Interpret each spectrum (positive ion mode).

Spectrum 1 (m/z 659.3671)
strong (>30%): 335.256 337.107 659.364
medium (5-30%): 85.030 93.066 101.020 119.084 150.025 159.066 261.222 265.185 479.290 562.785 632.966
Tentative composition C33H55O13+. This scan alone may not settle the call. Eluted at 6.2 min.

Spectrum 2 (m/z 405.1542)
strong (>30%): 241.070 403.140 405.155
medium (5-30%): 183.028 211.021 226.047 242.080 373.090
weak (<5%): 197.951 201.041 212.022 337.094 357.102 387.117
Tentative composition C21H25O8+. This scan alone may not settle the call. Eluted at 5.1 min.

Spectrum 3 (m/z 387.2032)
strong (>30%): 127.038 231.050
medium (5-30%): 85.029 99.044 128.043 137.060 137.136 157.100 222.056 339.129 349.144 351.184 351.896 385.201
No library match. No formula scored well. Small ions: 85.029 C4H5O2+. Eluted at 4.7 min.

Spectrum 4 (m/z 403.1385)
strong (>30%): 403.139 [C21H23O8+ precursor]
medium (5-30%): 211.023 [C9H7O6+ loss of C12H16O2] 226.046 [C10H10O6+•] 229.086 [C14H13O3+ loss of C7H10O5] 241.072 [C11H13O6+ loss of C10H10O2] 345.096 [C18H17O7+ loss of C3H6O] 369.108 373.094 [C19H17O8+ loss of C2H6] 374.100 387.109 [C20H19O8+ loss of CH4] 388.110
weak (<5%): 208.028 242.073 327.094
Tentative composition C21H23O8+. Likely class: Flavonoids. (p = 0.62). Eluted at 5.1 min.

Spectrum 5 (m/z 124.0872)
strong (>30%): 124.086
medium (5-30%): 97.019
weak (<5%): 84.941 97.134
Tentative composition C6H10N3+. Eluted at 6.6 min.

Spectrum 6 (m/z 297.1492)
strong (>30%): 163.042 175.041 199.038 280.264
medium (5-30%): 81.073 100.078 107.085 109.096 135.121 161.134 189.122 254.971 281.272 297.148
Tentative composition C19H21O3+. This scan alone may not settle the call. Much of the strong signal is not assigned to this ion. Eluted at 6.2 min.

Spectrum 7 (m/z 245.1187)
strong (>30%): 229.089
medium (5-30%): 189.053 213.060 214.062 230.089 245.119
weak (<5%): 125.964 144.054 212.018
Tentative composition C15H17O3+. This scan alone may not settle the call. Much of the strong signal is not assigned to this ion. Eluted at 5.4 min.

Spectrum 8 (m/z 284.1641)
strong (>30%): 181.089 [C13H11N+•] 196.111 [C14H14N+ loss of C4H8O2] 266.155 [C18H20NO+ loss of H2O]
medium (5-30%): 75.044 [C3H7O2+] 167.074 168.078 180.081 [C13H10N+ loss of C5H12O2] 182.095 195.102 197.115 224.106 [C15H14NO+ loss of C3H8O] 238.156 267.155 284.161
C18H22NO2+; most likely C18H21NO2 as [M+H]+. No structure assigned. (p = 0.89). Eluted at 5.8 min.

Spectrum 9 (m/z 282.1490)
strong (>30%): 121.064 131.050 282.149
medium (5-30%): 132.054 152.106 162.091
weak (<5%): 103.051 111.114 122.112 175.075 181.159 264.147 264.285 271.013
Tentative composition C18H20NO2+. This scan alone may not settle the call. Eluted at 4.5 min.

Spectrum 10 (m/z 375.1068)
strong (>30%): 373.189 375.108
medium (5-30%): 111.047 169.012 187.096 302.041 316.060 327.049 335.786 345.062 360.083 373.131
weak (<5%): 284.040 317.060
C19H19O8+; most likely C19H18O8 as [M+H]+. No structure assigned. Eluted at 5.2 min.

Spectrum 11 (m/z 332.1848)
strong (>30%): 135.119 149.060 [C9H9O2+ loss of C10H17NO2] 163.039 [C9H7O3+ loss of C10H19NO]
medium (5-30%): 81.070 [C6H9+] 93.072 107.086 [C8H11+] 136.123 150.063 153.126 154.130 201.053 297.145 298.156 [C19H22O3+•] 313.103
C19H26NO4+; most likely C19H22O4 as [M+NH4]+. No structure assigned. This scan alone may not settle the call. (p = 0.88). Eluted at 6.2 min.
Structure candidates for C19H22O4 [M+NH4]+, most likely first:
  C=C(C)C(O)CCC(C)=CCOc1ccc2ccc(=O)oc2c1, p=0.13
  CC(=CCOc1ccc2ccc(=O)oc2c1)CC=CC(C)(C)O, p=0.10
  7-(8-hydroxy-3,7-dimethylocta-2,6-dienoxy)chromen-2-one, CC(=CCCC(C)=CCOc1ccc2ccc(=O)oc2c1)CO, p=0.04
  none of these, p=0.73

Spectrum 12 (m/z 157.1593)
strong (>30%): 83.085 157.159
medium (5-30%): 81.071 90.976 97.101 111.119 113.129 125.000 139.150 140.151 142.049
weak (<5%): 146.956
Composition C10H21O+; not identified further. This scan alone may not settle the call. Eluted at 5.7 min.

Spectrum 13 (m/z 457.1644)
strong (>30%): 229.086 [C14H13O3+]
medium (5-30%): 175.039 [C10H7O3+] 230.089 455.135
weak (<5%): 187.038 [C11H7O3+]
Tentative composition C28H25O6+. This ion alone may not settle the call. (p = 0.83). Eluted at 5.5 min.

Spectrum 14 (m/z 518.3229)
strong (>30%): 184.073 [C5H15NO4P+] 518.321 [C26H49NO7P+ precursor]
medium (5-30%): 177.055 [C10H9O3+] 261.212 353.256 507.495
weak (<5%): 86.097 [C5H12N+]
Tentatively the lipid LPC 18:3 (C26H48NO7P, [M+H]+). (p = 0.58). Eluted at 6.4 min.

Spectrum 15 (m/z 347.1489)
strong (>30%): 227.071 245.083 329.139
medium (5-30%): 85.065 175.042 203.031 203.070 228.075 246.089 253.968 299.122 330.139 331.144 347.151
Composition C19H23O6+; not identified further. This scan alone may not settle the call. Eluted at 5.9 min.

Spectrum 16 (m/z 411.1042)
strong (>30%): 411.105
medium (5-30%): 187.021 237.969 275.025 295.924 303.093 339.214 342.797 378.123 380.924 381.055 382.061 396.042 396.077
Tentative composition C20H20NaO8+. This scan alone may not settle the call. Eluted at 4.6 min.

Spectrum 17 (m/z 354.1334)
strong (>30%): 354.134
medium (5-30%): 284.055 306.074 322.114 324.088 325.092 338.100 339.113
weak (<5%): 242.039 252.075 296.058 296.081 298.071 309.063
Composition C20H20NO5+; not identified further. This scan alone may not settle the call. Eluted at 6.6 min.

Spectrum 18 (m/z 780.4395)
strong (>30%): 780.442 [C39H58N9O8+ precursor]
medium (5-30%): 171.073 200.100 256.145 [C15H18N3O+] 284.143 341.160 369.227 397.219 [C17H29N6O5+] 412.192 483.234 546.054 554.266 639.374 [C35H51N4O7+ loss of C4H7N5O] 667.343 [C34H47N6O8+ loss of C5H11N3]
C39H58N9O8+; most likely C39H57N9O8 as [M+H]+. No structure assigned. Likely class: Carboxylic acids and derivatives. This scan alone may not settle the call. (p = 0.90). Eluted at 4.8 min.

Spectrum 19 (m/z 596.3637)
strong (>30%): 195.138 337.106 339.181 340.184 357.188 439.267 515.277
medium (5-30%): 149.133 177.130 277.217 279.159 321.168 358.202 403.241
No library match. No formula scored well. Small ions: 149.133 C11H17+. Eluted at 4.4 min.

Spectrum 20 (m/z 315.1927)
strong (>30%): 149.060 [C9H9O2+ loss of C9H19NaO] 315.192 [C18H28NaO3+ precursor]
medium (5-30%): 105.036 120.990 [C4H2NaO3+ loss of C14H26] 130.077 163.039 203.030 214.914 247.137 257.081 279.191 292.081 297.189 305.890
Tentative composition C18H28NaO3+. This ion alone may not settle the call. (p = 0.88). Eluted at 6.5 min.

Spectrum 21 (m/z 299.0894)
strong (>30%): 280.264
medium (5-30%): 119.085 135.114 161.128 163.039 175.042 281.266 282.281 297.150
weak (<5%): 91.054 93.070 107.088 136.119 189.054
Tentative composition C15H16NaO5+. This scan alone may not settle the call. Much of the strong signal is not assigned to this ion. Eluted at 6.1 min.

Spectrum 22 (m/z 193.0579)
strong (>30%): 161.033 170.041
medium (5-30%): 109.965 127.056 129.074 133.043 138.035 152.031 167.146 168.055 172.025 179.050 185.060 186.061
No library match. No formula scored well. Eluted at 5.5 min.

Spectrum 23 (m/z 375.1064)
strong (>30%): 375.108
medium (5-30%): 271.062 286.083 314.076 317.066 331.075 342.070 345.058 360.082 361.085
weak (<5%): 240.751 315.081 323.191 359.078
Composition C19H19O8+; not identified further. This scan alone may not settle the call. Eluted at 4.4 min.

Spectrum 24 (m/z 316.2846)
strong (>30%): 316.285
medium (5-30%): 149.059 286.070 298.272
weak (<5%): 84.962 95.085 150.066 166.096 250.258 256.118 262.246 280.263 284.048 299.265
Tentative composition C18H38NO3+. Eluted at 6.0 min.

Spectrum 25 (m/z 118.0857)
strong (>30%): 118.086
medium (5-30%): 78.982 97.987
Tentative composition C5H12NO2+. This scan alone may not settle the call. Eluted at 4.7 min.

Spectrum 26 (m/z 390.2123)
strong (>30%): 373.187 [C18H29O8+ loss of NH3]
medium (5-30%): 129.055 [C6H9O3+] 187.098 219.010 245.135 330.941 349.142 359.079 373.050 374.190
weak (<5%): 101.061 [C5H9O2+] 390.209 [C18H32NO8+ precursor]
C18H32NO8+; most likely C18H28O8 as [M+NH4]+. No structure assigned. This scan alone may not settle the call. (p = 0.92). Eluted at 5.3 min.

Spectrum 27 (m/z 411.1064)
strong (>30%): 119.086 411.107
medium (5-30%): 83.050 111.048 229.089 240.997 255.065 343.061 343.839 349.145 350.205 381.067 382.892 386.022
Tentative composition C20H20NaO8+. This scan alone may not settle the call. Eluted at 6.0 min.

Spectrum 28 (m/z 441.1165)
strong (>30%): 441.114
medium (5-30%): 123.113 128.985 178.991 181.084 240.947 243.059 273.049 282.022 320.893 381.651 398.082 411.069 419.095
Composition C21H22NaO9+; not identified further. This scan alone may not settle the call. Eluted at 5.7 min.

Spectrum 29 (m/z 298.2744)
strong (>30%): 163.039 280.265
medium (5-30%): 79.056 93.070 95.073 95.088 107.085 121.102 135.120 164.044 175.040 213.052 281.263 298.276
Composition C18H36NO2+; not identified further. Eluted at 6.2 min.

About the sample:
Organism: Citrus sinensis
Instrument: maXis 4G
Preparation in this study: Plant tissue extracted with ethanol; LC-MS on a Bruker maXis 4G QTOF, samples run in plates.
This injection: material: Budwood; strain: Valencia; genotype: rootstock: Swingle; health: Sick; hlb disease rating: 4
Study: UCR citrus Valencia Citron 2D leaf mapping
